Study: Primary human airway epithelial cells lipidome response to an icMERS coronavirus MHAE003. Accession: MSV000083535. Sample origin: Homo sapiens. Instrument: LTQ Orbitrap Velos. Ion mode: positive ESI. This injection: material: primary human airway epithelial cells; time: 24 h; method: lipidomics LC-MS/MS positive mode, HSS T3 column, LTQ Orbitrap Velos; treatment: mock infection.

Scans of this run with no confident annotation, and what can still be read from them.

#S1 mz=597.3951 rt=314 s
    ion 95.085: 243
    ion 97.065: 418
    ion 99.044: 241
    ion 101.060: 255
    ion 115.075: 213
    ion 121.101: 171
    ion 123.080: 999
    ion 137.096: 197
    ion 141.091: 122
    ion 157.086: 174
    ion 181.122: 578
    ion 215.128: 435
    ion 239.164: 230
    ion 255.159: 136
Small ions: 157.086 C8H13O3+, 121.101 C9H13+, 95.085 C7H11+. Tentative formulas, best first: C40H53O4+, score 0.11. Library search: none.

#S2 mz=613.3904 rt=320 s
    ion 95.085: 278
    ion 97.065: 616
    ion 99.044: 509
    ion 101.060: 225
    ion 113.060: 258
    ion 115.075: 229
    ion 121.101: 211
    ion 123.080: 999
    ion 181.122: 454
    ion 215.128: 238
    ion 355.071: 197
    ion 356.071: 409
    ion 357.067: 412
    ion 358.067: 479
Small ions: 121.101 C9H13+, 95.085 C7H11+. No confident formula. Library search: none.

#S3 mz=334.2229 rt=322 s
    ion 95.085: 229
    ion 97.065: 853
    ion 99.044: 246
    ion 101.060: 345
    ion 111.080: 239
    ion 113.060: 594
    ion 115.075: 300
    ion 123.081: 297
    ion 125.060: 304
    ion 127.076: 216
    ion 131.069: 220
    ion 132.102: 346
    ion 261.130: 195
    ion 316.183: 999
Small ions: 132.102 C6H14NO2+, 127.076 C7H11O2+, 125.060 C7H9O2+, 95.085 C7H11+. No confident formula. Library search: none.

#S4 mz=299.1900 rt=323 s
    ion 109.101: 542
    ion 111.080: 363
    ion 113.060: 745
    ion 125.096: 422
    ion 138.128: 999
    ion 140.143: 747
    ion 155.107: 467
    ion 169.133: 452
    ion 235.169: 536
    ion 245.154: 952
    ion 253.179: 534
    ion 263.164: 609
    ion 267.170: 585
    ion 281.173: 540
Small ions: 140.143 C9H18N+, 138.128 C9H16N+, 109.101 C8H13+. No confident formula. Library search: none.

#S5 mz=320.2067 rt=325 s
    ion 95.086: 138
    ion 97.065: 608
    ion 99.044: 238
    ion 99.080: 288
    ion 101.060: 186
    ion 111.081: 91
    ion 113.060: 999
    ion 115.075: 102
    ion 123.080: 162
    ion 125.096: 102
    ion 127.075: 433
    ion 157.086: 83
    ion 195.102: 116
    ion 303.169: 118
Tentative formulas, best first: C15H30NO6+, score 0.64. If C15H30NO6+: fragments: 157.086 C8H13O3+, 127.075 C7H11O2+, 125.096 C8H13O+, 123.080 C8H11O+, 115.075 C6H11O2+, 113.060 C6H9O2+, 111.081 C7H11O+, 101.060 C5H9O2+, 99.080 C6H11O+, 99.044 C5H7O2+, 97.065 C6H9O+, 95.086 C7H11+. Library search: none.

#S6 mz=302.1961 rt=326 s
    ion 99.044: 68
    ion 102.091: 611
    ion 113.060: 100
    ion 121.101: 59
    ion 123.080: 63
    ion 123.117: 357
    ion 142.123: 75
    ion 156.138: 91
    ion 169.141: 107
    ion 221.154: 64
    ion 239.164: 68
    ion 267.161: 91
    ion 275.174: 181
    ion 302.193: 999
Losses from the precursor: C6H10O4 to 156.138. Tentative formulas, best first: C15H28NO5+, score 0.51. The first would be C15H27NO5 as [M+H]+. If C15H28NO5+: peaks explained: 239.164 C14H23O3+, 221.154 C14H21O2+, 156.138 C9H18NO+, 142.123 C8H16NO+, 123.117 C9H15+, 123.080 C8H11O+, 121.101 C9H13+, 113.060 C6H9O2+, 102.091 C5H12NO+, 99.044 C5H7O2+. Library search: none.

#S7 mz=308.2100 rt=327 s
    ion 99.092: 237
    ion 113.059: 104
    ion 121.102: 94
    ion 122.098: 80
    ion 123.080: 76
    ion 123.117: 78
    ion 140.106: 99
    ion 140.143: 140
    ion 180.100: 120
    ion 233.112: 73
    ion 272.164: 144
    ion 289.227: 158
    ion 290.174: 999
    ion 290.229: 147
Small ions: 140.143 C9H18N+, 123.117 C9H15+, 121.102 C9H13+, 99.092 C5H11N2+. No confident formula. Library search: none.

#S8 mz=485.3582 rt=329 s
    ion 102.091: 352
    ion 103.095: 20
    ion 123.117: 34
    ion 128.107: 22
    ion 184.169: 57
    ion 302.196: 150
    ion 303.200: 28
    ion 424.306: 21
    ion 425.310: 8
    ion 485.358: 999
Likely CC1(C)CC(OC(=O)CCC(=O)OC2CC(C)(C)N(CCO)C(C)(C)C2)CC(C)(C)N1CCO (C26H48N2O6, [M+H]+). Class: Piperidines.
Possible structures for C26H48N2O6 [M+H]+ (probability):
  CC1(C)CC(OC(=O)CCC(=O)OC2CC(C)(C)N(CCO)C(C)(C)C2)CC(C)(C)N1CCO, p=71%
  CCON1C(C)(C)CC(OC(=O)CCC(=O)OC2CC(C)(C)N(OCC)C(C)(C)C2)CC1(C)C, p=4%
  other, p=25%
Fragment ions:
  485.358 = precursor
  424.306 = C24H42NO5+ (loss of C2H7NO)
  302.196 = C15H28NO5+ (piece *OC(=O)CCC(=O)OC1CC(C)(C)N(CCO)C(C)(C)C1)
  184.169 = C11H22NO+ (piece *C1CC(C)(C)N(CCO)C(C)(C)C1)
  128.107 = C7H14NO+
  123.117 = C9H15+
  102.091 = C5H12NO+

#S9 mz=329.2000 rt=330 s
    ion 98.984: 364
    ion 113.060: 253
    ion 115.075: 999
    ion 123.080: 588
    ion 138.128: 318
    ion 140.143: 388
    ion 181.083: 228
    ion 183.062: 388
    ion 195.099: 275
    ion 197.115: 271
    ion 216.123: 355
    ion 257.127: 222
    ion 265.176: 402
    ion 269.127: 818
Small ions: 140.143 C9H18N+, 138.128 C9H16N+. No confident formula. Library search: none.

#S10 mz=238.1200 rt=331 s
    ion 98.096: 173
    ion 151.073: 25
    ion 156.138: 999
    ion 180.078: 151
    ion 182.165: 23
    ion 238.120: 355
Small ions: 98.096 C6H12N+. Tentative formulas, best first: C9H21NO4P+, score 0.26. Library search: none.

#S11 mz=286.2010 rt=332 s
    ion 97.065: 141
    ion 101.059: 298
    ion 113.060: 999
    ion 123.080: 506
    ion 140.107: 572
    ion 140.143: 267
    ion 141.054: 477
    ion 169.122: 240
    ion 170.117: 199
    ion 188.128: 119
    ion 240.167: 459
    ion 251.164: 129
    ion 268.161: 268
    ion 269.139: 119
Ion formula probably C15H28NO4+. This scan alone may not settle the call.
Fragment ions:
  251.164 = C15H23O3+ (loss of H2O + NH3)
  188.128 = C9H18NO3+ (loss of C6H10O)
  170.117 = C9H16NO2+ (loss of C6H12O2)
  169.122 = C10H17O2+ (loss of C5H11NO2)
  141.054 = C7H9O3+ (loss of C8H19NO)
  140.143 = C9H18N+ (loss of C6H10O4)
  140.107 = C8H14NO+ (loss of C7H14O3)
  123.080 = C8H11O+ (loss of C7H17NO3)
  113.060 = C6H9O2+ (loss of C9H19NO2)
  101.059 = C5H9O2+ (loss of C10H19NO2)
  97.065 = C6H9O+ (loss of C9H19NO3)

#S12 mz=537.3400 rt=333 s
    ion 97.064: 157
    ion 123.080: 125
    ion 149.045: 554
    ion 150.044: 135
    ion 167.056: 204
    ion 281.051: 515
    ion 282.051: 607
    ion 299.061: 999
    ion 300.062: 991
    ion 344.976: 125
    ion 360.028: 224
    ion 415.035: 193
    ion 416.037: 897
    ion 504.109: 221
No confident formula. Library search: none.

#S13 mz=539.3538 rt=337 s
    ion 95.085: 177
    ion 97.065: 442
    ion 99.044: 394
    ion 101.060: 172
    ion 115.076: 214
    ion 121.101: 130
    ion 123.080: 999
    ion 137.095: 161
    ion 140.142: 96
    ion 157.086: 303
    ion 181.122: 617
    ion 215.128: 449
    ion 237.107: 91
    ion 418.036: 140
Ion formula probably C28H52NaO8+. This scan alone may not settle the call.
Fragment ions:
  215.128 = C11H19O4+
  181.122 = C11H17O2+
  157.086 = C8H13O3+
  137.095 = C9H13O+
  123.080 = C8H11O+
  121.101 = C9H13+
  115.076 = C6H11O2+
  101.060 = C5H9O2+
  99.044 = C5H7O2+
  97.065 = C6H9O+
  95.085 = C7H11+

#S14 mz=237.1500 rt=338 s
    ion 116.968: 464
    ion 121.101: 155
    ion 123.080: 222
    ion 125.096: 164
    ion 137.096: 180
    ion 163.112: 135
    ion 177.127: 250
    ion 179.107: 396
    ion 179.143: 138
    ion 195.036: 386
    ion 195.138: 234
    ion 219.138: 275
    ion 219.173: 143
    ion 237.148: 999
Ion formula probably C14H21O3+.
Fragment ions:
  237.148 = precursor
  219.138 = C14H19O2+ (loss of H2O)
  195.138 = C12H19O2+ (loss of C2H2O)
  179.143 = C12H19O+ (loss of C2H2O2)
  179.107 = C11H15O2+ (loss of C3H6O)
  177.127 = C12H17O+ (loss of C2H4O2)
  163.112 = C11H15O+ (loss of C3H6O2)
  137.096 = C9H13O+ (loss of C5H8O2)
  125.096 = C8H13O+ (loss of C6H8O2)
  123.080 = C8H11O+ (loss of C6H10O2)
  121.101 = C9H13+ (loss of C5H8O3)

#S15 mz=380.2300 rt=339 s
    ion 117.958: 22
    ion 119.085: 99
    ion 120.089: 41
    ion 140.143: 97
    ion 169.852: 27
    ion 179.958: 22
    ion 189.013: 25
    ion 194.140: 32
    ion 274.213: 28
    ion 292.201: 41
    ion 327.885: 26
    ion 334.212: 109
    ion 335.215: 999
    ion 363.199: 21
Small ions: 140.143 C9H18N+, 119.085 C9H11+. No confident formula. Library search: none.

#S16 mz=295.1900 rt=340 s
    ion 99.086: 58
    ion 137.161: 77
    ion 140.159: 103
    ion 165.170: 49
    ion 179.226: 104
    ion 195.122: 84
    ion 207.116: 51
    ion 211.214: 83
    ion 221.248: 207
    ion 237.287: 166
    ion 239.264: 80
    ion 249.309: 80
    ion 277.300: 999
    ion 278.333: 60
Ion formula C17H27O4+; adduct and structure open. This scan alone may not settle the call. Some main peaks are unassigned, so the spectrum may be mixed.

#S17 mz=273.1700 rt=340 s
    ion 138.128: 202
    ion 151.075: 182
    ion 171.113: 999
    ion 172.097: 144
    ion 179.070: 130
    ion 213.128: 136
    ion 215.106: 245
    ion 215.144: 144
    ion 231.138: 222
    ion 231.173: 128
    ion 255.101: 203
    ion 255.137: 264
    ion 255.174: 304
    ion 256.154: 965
Small ions: 138.128 C9H16N+. No confident formula. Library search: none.

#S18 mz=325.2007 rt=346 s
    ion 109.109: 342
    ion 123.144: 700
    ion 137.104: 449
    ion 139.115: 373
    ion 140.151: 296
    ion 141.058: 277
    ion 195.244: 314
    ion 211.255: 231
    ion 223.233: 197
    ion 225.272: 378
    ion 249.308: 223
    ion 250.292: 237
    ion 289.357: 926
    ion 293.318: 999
Ion formula C18H29O5+; adduct and structure open. This scan alone may not settle the call. Some main peaks are unassigned, so the spectrum may be mixed.

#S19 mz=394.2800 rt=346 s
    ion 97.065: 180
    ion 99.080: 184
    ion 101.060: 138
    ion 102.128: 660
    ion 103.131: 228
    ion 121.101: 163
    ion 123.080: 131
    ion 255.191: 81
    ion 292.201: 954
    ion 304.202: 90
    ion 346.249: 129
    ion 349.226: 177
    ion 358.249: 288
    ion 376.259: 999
Small ions: 121.101 C9H13+, 102.128 C6H16N+. No confident formula. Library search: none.

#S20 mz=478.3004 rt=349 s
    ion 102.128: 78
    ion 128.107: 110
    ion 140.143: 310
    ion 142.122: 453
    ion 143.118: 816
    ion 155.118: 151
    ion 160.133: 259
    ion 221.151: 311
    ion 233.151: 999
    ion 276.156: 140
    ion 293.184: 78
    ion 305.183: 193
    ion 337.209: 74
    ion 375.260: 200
Ion formula probably C23H44NO9+. This spectrum alone may not be enough to confirm it. Some main peaks are unassigned, so the spectrum may be mixed.

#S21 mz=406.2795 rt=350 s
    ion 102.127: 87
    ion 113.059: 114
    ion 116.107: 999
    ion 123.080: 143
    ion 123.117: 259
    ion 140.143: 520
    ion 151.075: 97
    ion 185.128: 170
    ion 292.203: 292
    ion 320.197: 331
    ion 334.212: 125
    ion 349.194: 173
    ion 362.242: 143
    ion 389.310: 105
Small ions: 140.143 C9H18N+, 123.117 C9H15+, 102.127 C6H16N+. Tentative formulas, best first: C20H40NO7+, score 0.46. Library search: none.

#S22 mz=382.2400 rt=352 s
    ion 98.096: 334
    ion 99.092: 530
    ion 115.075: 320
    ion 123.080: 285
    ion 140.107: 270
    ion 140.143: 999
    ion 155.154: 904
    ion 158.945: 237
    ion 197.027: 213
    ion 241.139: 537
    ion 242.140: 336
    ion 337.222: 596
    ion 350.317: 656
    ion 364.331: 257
Small ions: 155.154 C9H19N2+, 140.143 C9H18N+, 99.092 C5H11N2+, 98.096 C6H12N+. No confident formula. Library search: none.

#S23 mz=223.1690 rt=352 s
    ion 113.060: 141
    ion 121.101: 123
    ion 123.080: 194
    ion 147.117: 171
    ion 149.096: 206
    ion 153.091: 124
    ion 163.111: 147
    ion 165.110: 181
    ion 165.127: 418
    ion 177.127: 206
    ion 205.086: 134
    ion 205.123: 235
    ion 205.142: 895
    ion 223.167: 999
Losses from the precursor: C2H6O to 177.127. Small ions: 147.117 C11H15+, 121.101 C9H13+. No confident formula. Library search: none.

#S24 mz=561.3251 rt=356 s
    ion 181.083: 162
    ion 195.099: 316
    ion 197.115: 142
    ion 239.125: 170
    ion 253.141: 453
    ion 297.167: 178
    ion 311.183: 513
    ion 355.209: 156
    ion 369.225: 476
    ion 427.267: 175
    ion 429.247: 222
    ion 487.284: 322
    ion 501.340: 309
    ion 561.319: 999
No confident formula. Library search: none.

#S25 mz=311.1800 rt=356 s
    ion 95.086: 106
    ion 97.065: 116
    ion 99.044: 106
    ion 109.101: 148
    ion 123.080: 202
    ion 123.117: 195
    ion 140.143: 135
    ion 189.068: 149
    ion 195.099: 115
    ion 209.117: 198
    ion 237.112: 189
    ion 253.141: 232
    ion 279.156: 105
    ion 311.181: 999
Small ions: 140.143 C9H18N+, 123.117 C9H15+, 109.101 C8H13+, 95.086 C7H11+. Tentative formulas, best first: C12H27N2O7+, score 0.15. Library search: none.

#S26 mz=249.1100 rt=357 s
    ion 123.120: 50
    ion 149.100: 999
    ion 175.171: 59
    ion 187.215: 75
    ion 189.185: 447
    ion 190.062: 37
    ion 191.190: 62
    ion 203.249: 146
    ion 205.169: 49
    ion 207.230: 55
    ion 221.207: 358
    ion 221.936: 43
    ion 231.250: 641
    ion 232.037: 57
Ion formula C14H17O4+; adduct and structure open. This scan alone may not settle the call. Some main peaks are unassigned, so the spectrum may be mixed.

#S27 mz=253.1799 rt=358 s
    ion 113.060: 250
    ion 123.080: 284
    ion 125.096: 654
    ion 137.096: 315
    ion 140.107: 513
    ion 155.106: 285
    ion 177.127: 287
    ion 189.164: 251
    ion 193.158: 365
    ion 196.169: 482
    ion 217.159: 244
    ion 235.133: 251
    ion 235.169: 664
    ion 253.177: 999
Losses from the precursor: H2O to 235.169, 2 H2O to 217.159, C2H4O2 to 193.158, CH2O2 + H2O to 189.164. No confident formula. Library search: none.

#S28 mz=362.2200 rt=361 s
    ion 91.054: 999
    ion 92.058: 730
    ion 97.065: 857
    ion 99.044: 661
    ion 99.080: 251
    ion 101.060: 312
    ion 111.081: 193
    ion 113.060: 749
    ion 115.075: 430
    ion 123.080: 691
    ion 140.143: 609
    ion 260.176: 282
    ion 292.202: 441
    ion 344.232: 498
Small ions: 140.143 C9H18N+, 111.081 C7H11O+, 91.054 C7H7+. Possible markers: 91.054 (benzyl or tropylium). No confident formula. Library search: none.

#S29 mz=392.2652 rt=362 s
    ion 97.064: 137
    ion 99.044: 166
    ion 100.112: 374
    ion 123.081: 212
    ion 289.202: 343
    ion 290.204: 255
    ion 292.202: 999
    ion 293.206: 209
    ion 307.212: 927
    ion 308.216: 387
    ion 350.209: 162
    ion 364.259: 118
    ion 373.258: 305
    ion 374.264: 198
Small ions: 100.112 C6H14N+. No confident formula. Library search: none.
